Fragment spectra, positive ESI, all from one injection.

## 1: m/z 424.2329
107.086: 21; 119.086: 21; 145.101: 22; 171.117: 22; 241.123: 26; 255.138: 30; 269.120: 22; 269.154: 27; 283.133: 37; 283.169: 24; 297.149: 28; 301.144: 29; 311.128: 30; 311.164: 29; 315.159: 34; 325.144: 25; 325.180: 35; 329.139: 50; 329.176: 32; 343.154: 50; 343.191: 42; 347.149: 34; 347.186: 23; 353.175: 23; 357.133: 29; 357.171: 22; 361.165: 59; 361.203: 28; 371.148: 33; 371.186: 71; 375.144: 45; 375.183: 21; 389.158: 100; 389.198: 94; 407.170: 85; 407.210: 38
Ion C22H34NO7+, likely [M+NH4]+ of C22H30O7; structure open. Observed at 6.9 min.
Assigned peaks: 371.186: C22H27O5+ loss of 2 H2O + NH3; 361.165: C20H25O6+ loss of C2H9NO; 353.175: C22H25O4+ loss of H9NO3; 347.186: C20H27O5+ loss of C2H7NO2; 347.149: C19H23O6+ loss of C3H11NO; 343.191: C21H27O4+ loss of CH7NO3; 343.154: C20H23O5+ loss of C2H11NO2; 329.176: C20H25O4+ loss of C2H9NO3; 329.139: C19H21O5+ loss of C3H13NO2; 325.180: C21H25O3+ loss of CH9NO4; 325.144: C20H21O4+ loss of C2H13NO3; 315.159: C19H23O4+ loss of C3H11NO3; 311.164: C20H23O3+ loss of C2H11NO4; 311.128: C19H19O4+ loss of C3H15NO3; 297.149: C19H21O3+ loss of C3H13NO4; 283.169: C19H23O2+ loss of C3H11NO5; 171.117: C13H15+; 145.101: C11H13+; 119.086: C9H11+; 107.086: C8H11+

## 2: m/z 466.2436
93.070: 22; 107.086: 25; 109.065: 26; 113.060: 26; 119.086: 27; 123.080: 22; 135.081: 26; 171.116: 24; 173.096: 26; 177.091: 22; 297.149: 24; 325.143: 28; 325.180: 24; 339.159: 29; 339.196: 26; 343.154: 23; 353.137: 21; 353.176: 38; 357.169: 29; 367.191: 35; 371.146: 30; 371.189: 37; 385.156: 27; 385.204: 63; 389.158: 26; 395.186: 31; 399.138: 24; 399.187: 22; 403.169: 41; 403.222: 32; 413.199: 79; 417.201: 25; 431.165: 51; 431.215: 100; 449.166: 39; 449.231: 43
Ion formula C24H36NO8+; adduct and structure open. This scan alone may not settle the call. Observed at 6.9 min.

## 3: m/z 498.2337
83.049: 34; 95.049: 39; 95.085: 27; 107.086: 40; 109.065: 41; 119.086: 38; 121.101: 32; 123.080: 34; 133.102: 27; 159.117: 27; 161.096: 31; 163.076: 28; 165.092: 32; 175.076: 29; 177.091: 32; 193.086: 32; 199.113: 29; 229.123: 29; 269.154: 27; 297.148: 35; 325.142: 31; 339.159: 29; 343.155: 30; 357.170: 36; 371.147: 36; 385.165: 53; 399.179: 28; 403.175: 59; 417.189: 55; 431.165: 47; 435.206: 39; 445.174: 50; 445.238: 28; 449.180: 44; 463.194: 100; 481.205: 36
Ion C24H36NO10+, likely [M+NH4]+ of C24H32O10; structure open. Observed at 6.9 min.
Assigned peaks: 449.180: C23H29O9+ loss of CH7NO; 403.175: C22H27O7+ loss of C2H9NO3; 385.165: C22H25O6+ loss of C2H11NO4; 357.170: C21H25O5+ loss of C3H11NO5; 339.159: C21H23O4+ loss of C3H13NO6; 269.154: C18H21O2+; 229.123: C15H17O2+; 193.086: C11H13O3+; 177.091: C11H13O2+; 175.076: C11H11O2+; 165.092: C10H13O2+; 163.076: C10H11O2+; 161.096: C11H13O+; 159.117: C12H15+; 133.102: C10H13+; 123.080: C8H11O+; 121.101: C9H13+; 119.086: C9H11+; 109.065: C7H9O+; 107.086: C8H11+; 95.085: C7H11+; 95.049: C6H7O+; 83.049: C5H7O+

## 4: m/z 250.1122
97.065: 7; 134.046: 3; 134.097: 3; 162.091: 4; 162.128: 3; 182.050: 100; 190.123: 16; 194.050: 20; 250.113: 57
[M+H]+ of C11H15N5S, probably N-(3-methylbut-2-enyl)-2-methylsulfanyl-7H-purin-6-amine, CSc1nc(NCC=C(C)C)c2[nH]cnc2n1. Class: Imidazopyrimidines. Observed at 6.9 min.
Structure candidates for C11H15N5S [M+H]+, most likely first: N-(3-methylbut-2-enyl)-2-methylsulfanyl-7H-purin-6-amine, CSc1nc(NCC=C(C)C)c2[nH]cnc2n1 (0.76); something else (0.24)
Assigned peaks: 250.113: precursor; 194.050: C7H8N5S+ (*CNc1nc(SC)nc2nc[nH]c12); 182.050: C6H8N5S+ (*Nc1nc(SC)nc2nc[nH]c12)

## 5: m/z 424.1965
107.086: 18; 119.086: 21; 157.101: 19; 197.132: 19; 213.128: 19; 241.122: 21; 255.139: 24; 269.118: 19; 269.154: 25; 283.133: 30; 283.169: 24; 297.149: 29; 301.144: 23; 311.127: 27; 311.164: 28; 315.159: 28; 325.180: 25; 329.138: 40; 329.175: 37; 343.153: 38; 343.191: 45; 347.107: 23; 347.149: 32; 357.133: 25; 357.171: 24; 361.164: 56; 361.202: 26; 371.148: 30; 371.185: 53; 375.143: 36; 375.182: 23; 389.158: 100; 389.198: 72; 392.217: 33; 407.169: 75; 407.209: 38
Ion C21H30NO8+, likely [M+NH4]+ of C21H26O8; structure open. Observed at 7.0 min.
Assigned peaks: 407.169: C21H27O8+ loss of NH3; 375.143: C20H23O7+ loss of CH7NO; 361.164: C20H25O6+ loss of CH5NO2; 357.133: C20H21O6+ loss of CH9NO2; 347.149: C19H23O6+ loss of C2H7NO2; 343.153: C20H23O5+ loss of CH7NO3; 329.175: C20H25O4+ loss of CH5NO4; 329.138: C19H21O5+ loss of C2H9NO3; 315.159: C19H23O4+ loss of C2H7NO4; 311.164: C20H23O3+ loss of CH7NO5; 311.127: C19H19O4+ loss of C2H11NO4; 301.144: C18H21O4+ loss of C3H9NO4; 297.149: C19H21O3+ loss of C2H9NO5; 283.169: C19H23O2+ loss of C2H7NO6; 283.133: C18H19O3+ loss of C3H11NO5; 269.154: C18H21O2+ loss of C3H9NO6; 255.139: C17H19O2+ loss of C4H11NO6; 241.122: C16H17O2+ loss of C5H13NO6; 213.128: C15H17O+; 197.132: C15H17+; 157.101: C12H13+; 119.086: C9H11+; 107.086: C8H11+

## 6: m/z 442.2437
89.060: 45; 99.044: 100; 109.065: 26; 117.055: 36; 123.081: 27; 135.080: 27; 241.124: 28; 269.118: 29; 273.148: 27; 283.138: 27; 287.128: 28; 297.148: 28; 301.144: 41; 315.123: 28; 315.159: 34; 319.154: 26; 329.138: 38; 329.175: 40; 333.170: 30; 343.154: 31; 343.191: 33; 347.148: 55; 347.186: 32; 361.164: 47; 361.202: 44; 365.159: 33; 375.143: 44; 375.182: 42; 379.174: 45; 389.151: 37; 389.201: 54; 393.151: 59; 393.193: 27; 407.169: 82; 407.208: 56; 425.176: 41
Ion C22H36NO8+, likely [M+NH4]+ of C22H32O8; structure open. Observed at 7.1 min.
Assigned peaks: 407.208: C22H31O7+ loss of H2O + NH3; 365.159: C19H25O7+ loss of C3H11NO; 361.202: C21H29O5+ loss of CH7NO3; 361.164: C20H25O6+ loss of C2H11NO2; 347.186: C20H27O5+ loss of C2H9NO3; 347.148: C19H23O6+ loss of C3H13NO2; 343.191: C21H27O4+ loss of CH9NO4; 343.154: C20H23O5+ loss of C2H13NO3; 333.170: C19H25O5+ loss of C3H11NO3; 329.175: C20H25O4+ loss of C2H11NO4; 329.138: C19H21O5+ loss of C3H15NO3; 315.159: C19H23O4+ loss of C3H13NO4; 297.148: C19H21O3+ loss of C3H15NO5; 283.138: C11H23O8+ loss of C11H13N; 135.080: C9H11O+; 123.081: C8H11O+; 117.055: C5H9O3+; 109.065: C7H9O+; 99.044: C5H7O2+; 89.060: C4H9O2+

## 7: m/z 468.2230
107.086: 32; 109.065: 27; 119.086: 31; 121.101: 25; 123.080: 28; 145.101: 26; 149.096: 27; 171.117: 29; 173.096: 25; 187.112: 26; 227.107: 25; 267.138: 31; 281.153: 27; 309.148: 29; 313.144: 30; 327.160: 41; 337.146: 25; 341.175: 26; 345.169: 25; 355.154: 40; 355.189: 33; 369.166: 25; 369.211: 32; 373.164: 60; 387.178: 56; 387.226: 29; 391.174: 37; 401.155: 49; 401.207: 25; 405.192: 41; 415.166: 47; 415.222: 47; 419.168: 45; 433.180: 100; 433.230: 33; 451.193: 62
Ion C23H34NO9+, likely [M+NH4]+ of C23H30O9; structure open. This scan alone may not settle the call. Observed at 7.1 min.
Assigned peaks: 405.192: C22H29O7+ loss of CH5NO2; 391.174: C21H27O7+ loss of C2H7NO2; 373.164: C21H25O6+ loss of C2H9NO3; 355.154: C21H23O5+ loss of C2H11NO4; 345.169: C20H25O5+ loss of C3H9NO4; 341.175: C21H25O4+ loss of C2H9NO5; 327.160: C20H23O4+ loss of C3H11NO5; 309.148: C20H21O3+ loss of C3H13NO6; 227.107: C15H15O2+; 187.112: C13H15O+; 173.096: C12H13O+; 171.117: C13H15+; 149.096: C10H13O+; 145.101: C11H13+; 123.080: C8H11O+; 121.101: C9H13+; 119.086: C9H11+; 109.065: C7H9O+; 107.086: C8H11+

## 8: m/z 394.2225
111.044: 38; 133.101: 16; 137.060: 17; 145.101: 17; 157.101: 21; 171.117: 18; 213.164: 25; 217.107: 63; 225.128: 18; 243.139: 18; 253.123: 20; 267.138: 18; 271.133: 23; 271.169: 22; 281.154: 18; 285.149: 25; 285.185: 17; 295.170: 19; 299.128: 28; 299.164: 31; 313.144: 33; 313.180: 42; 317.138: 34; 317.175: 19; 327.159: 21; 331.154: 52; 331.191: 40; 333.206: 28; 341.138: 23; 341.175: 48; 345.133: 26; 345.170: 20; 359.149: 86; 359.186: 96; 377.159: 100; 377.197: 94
Ion C21H32NO6+, likely [M+NH4]+ of C21H28O6; structure open. Observed at 7.1 min.
Assigned peaks: 359.186: C21H27O5+ loss of H2O + NH3; 345.170: C20H25O5+ loss of CH7NO; 341.175: C21H25O4+ loss of 2 H2O + NH3; 333.206: C20H29O4+ loss of CH3NO2; 331.191: C20H27O4+ loss of CH5NO2; 331.154: C19H23O5+ loss of C2H9NO; 327.159: C20H23O4+ loss of CH9NO2; 317.175: C19H25O4+ loss of C2H7NO2; 317.138: C18H21O5+ loss of C3H11NO; 313.180: C20H25O3+ loss of CH7NO3; 313.144: C19H21O4+ loss of C2H11NO2; 299.164: C19H23O3+ loss of C2H9NO3; 299.128: C18H19O4+ loss of C3H13NO2; 295.170: C20H23O2+ loss of CH9NO4; 285.185: C19H25O2+ loss of C2H7NO4; 285.149: C18H21O3+ loss of C3H11NO3; 281.154: C19H21O2+ loss of C2H11NO4; 271.169: C18H23O2+ loss of C3H9NO4; 267.138: C18H19O2+ loss of C3H13NO4; 243.139: C16H19O2+ loss of C5H13NO4; 217.107: C10H17O5+ loss of C11H15NO; 213.164: C16H21+ loss of C5H11NO6; 171.117: C13H15+; 157.101: C12H13+; 145.101: C11H13+; 137.060: C8H9O2+; 133.101: C10H13+; 111.044: C6H7O2+

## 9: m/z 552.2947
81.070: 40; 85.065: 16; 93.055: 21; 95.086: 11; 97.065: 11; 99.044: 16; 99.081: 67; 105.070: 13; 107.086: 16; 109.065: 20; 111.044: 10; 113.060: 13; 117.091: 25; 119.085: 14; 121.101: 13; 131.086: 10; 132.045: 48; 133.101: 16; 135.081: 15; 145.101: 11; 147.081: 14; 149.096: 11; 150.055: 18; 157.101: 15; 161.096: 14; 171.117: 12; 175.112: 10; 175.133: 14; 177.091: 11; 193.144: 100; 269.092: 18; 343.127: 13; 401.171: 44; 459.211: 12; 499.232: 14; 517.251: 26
Small ions: 171.117 C13H15+, 157.101 C12H13+, 149.096 C10H13O+, 145.101 C11H13+, 135.081 C9H11O+, 133.101 C10H13+, 131.086 C10H11+, 121.101 C9H13+, 119.085 C9H11+, 117.091 C6H13O2+, 113.060 C6H9O2+, 111.044 C6H7O2+, 109.065 C7H9O+, 107.086 C8H11+, 105.070 C8H9+, 99.081 C6H11O+, 99.044 C5H7O2+, 97.065 C6H9O+, 95.086 C7H11+, 93.055 C3H9O3+, 85.065 C5H9O+, 81.070 C6H9+. No confident formula. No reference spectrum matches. Observed at 7.2 min.

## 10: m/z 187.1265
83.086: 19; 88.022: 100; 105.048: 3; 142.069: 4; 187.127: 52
[M+H]+ of C9H18N2S, probably 3-cyclohexyl-1,1-dimethylthiourea, CN(C)C(=S)NC1CCCCC1. Observed at 7.2 min.
Structure candidates for C9H18N2S [M+H]+, most likely first: 3-cyclohexyl-1,1-dimethylthiourea, CN(C)C(=S)NC1CCCCC1 (0.76); something else (0.24)
Assigned peaks: 187.127: precursor; 142.069: C7H12NS+ loss of C2H7N; 88.022: C3H6NS+ loss of C6H13N; 83.086: C6H11+ (*C1CCCCC1)

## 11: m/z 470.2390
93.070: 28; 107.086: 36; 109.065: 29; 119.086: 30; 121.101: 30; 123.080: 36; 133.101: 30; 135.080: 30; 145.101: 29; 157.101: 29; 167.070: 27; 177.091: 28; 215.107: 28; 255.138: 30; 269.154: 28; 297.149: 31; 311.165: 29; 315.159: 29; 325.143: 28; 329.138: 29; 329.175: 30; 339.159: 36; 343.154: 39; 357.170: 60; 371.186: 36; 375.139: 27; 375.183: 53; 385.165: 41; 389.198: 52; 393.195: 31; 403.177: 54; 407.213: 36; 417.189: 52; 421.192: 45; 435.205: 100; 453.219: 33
Ion C23H36NO9+, likely [M+NH4]+ of C23H32O9; structure open. Observed at 7.3 min.
Assigned peaks: 385.165: C22H25O6+ loss of CH11NO3; 371.186: C22H27O5+ loss of CH9NO4; 357.170: C21H25O5+ loss of C2H11NO4; 343.154: C20H23O5+ loss of C3H13NO4; 339.159: C21H23O4+ loss of C2H13NO5; 329.175: C20H25O4+ loss of C3H11NO5; 325.143: C20H21O4+ loss of C3H15NO5; 311.165: C20H23O3+ loss of C3H13NO6; 255.138: C17H19O2+; 215.107: C14H15O2+; 177.091: C11H13O2+; 167.070: C9H11O3+; 157.101: C12H13+; 145.101: C11H13+; 135.080: C9H11O+; 133.101: C10H13+; 123.080: C8H11O+; 121.101: C9H13+; 119.086: C9H11+; 109.065: C7H9O+; 107.086: C8H11+; 93.070: C7H9+

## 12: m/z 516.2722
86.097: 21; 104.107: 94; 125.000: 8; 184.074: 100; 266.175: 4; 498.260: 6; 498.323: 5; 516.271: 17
Tentatively the lipid LPC 17:5;O (C25H42NO8P, [M+H]+). Observed at 7.3 min.
Assigned peaks: 516.271: precursor; 266.175: C15H24NO3+; 184.074: C5H15NO4P+; 125.000: C2H6O4P+; 104.107: C5H14NO+; 86.097: C5H12N+

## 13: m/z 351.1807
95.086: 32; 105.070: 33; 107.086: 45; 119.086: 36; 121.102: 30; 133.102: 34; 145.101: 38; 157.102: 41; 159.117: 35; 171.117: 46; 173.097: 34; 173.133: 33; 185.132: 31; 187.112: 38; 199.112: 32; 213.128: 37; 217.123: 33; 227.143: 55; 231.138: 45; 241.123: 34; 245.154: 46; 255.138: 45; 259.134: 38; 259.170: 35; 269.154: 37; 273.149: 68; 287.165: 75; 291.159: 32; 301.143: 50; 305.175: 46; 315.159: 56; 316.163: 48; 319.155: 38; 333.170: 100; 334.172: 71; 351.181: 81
Ion C19H27O6+, likely [M+H]+ of C19H26O6; structure open. Observed at 7.4 min.
Assigned peaks: 351.181: precursor; 333.170: C19H25O5+ loss of H2O; 319.155: C18H23O5+ loss of CH4O; 315.159: C19H23O4+ loss of 2 H2O; 305.175: C18H25O4+ loss of CH2O2; 301.143: C18H21O4+ loss of CH6O2; 291.159: C17H23O4+ loss of C2H4O2; 287.165: C18H23O3+ loss of CH2O2 + H2O; 273.149: C17H21O3+ loss of C2H6O3; 269.154: C18H21O2+ loss of CH6O4; 259.170: C17H23O2+ loss of C2H4O4; 259.134: C16H19O3+ loss of C3H8O3; 255.138: C17H19O2+ loss of C2H8O4; 245.154: C16H21O2+ loss of C3H6O4; 241.123: C16H17O2+ loss of C3H10O4; 231.138: C15H19O2+ loss of C4H8O4; 227.143: C16H19O+ loss of C3H8O5; 217.123: C14H17O2+ loss of C5H10O4; 213.128: C15H17O+ loss of C4H10O5; 199.112: C14H15O+ loss of C5H12O5; 187.112: C13H15O+ loss of C6H12O5; 185.132: C14H17+ loss of C5H10O6; 173.133: C13H17+ loss of C6H10O6; 173.097: C12H13O+ loss of C7H14O5; 171.117: C13H15+ loss of C6H12O6; 159.117: C12H15+ loss of C7H12O6; 157.102: C12H13+ loss of C7H14O6; 145.101: C11H13+; 133.102: C10H13+; 121.102: C9H13+; 119.086: C9H11+; 107.086: C8H11+; 105.070: C8H9+; 95.086: C7H11+

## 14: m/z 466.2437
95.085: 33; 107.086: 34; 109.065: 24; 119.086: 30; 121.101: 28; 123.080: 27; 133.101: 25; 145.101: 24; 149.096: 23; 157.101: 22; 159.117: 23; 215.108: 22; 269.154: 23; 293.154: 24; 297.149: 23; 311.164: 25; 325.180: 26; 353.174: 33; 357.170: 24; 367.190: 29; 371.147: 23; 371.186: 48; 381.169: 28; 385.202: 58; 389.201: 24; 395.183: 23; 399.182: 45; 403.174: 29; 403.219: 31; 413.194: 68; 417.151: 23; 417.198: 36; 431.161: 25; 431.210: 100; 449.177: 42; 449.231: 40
Ion C24H36NO8+, likely [M+NH4]+ of C24H32O8; structure open. Observed at 7.5 min.

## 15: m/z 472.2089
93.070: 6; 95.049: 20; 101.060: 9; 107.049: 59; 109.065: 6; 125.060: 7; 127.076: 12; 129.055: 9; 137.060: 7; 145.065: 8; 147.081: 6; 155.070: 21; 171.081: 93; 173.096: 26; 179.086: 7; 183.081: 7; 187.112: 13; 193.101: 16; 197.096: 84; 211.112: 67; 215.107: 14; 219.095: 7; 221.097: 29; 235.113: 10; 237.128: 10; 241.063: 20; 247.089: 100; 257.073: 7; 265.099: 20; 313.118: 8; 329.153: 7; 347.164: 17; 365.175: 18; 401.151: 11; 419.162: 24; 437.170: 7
Tentative composition C23H35ClNO7+. Observed at 7.5 min.
Assigned peaks: 419.162: C23H28ClO5+ loss of 2 H2O + NH3; 401.151: C23H26ClO4+ loss of H9NO3; 365.175: C20H28ClNO3+•; 347.164: C20H26ClNO2+•; 265.099: C15H18ClO2+; 257.073: C16H14ClO+; 247.089: C15H16ClO+; 241.063: C12H14ClO3+; 237.128: C17H17O+; 235.113: C14H18ClN+•; 221.097: C16H13O+; 215.107: C14H15O2+; 211.112: C15H15O+; 197.096: C14H13O+; 193.101: C15H13+; 187.112: C13H15O+; 183.081: C13H11O+; 179.086: C14H11+; 173.096: C12H13O+; 171.081: C12H11O+; 155.070: C8H11O3+; 147.081: C10H11O+; 145.065: C10H9O+; 137.060: C8H9O2+; 129.055: C6H9O3+; 127.076: C7H11O2+; 125.060: C7H9O2+; 109.065: C7H9O+; 107.049: C7H7O+; 101.060: C5H9O2+; 95.049: C6H7O+; 93.070: C7H9+

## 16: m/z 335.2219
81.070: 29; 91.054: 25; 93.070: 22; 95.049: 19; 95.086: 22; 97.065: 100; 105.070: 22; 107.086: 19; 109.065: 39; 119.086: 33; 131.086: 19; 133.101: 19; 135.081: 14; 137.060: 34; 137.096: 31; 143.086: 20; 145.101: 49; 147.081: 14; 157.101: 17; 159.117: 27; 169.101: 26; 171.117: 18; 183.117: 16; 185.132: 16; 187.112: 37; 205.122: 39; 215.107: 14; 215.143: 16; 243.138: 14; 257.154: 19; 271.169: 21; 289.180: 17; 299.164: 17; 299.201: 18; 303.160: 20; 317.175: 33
Ion C20H31O4+, likely [M+H]+ of C20H30O4; structure open. Observed at 7.6 min.
Assigned peaks: 299.201: C20H27O2+ loss of 2 H2O; 289.180: C18H25O3+ loss of C2H6O; 271.169: C18H23O2+ loss of C2H8O2; 257.154: C17H21O2+ loss of C3H10O2; 215.143: C15H19O+ loss of C5H12O3; 205.122: C13H17O2+ loss of C7H14O2; 187.112: C13H15O+ loss of C7H16O3; 185.132: C14H17+ loss of C6H14O4; 183.117: C14H15+ loss of C6H16O4; 171.117: C13H15+ loss of C7H16O4; 169.101: C13H13+ loss of C7H18O4; 159.117: C12H15+ loss of C8H16O4; 157.101: C12H13+ loss of C8H18O4; 147.081: C10H11O+ loss of C10H20O3; 145.101: C11H13+ loss of C9H18O4; 143.086: C11H11+ loss of C9H20O4; 137.096: C9H13O+ loss of C11H18O3; 137.060: C8H9O2+ loss of C12H22O2; 135.081: C9H11O+; 133.101: C10H13+; 131.086: C10H11+; 119.086: C9H11+; 109.065: C7H9O+; 107.086: C8H11+; 105.070: C8H9+; 97.065: C6H9O+; 95.086: C7H11+; 95.049: C6H7O+; 93.070: C7H9+; 91.054: C7H7+; 81.070: C6H9+

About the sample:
Source given for the study: Ocean Environmental Samples
MS platform: Q Exactive
Method: Q Exactive
Study: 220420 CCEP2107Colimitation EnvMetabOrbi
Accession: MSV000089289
